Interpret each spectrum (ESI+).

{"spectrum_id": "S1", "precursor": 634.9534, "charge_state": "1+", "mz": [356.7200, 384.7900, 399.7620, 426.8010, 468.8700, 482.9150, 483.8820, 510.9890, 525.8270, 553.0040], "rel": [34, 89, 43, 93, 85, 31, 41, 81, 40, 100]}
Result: Reads as inorganic or metal-containing ion. Retention time: 2990 s.

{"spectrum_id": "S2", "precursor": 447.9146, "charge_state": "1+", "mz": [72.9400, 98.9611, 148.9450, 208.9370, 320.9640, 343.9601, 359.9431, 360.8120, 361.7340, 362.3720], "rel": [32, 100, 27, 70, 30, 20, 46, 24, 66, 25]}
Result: Reads as inorganic or metal-containing ion. Retention time: 2990 s.

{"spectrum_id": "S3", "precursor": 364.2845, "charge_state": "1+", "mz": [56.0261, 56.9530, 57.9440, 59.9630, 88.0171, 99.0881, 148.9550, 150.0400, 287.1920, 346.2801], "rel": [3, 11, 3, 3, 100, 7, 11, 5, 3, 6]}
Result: Ion formula probably C22H38NO3+. Retention time: 2990 s.

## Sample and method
Source: Homo sapiens
Instrument: Orbitrap Eclipse
Study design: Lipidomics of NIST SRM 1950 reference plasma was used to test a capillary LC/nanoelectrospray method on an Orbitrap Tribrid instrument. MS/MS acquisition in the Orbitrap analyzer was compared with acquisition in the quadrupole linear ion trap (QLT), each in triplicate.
Method: MS/MS in quadrupole linear ion trap
Material: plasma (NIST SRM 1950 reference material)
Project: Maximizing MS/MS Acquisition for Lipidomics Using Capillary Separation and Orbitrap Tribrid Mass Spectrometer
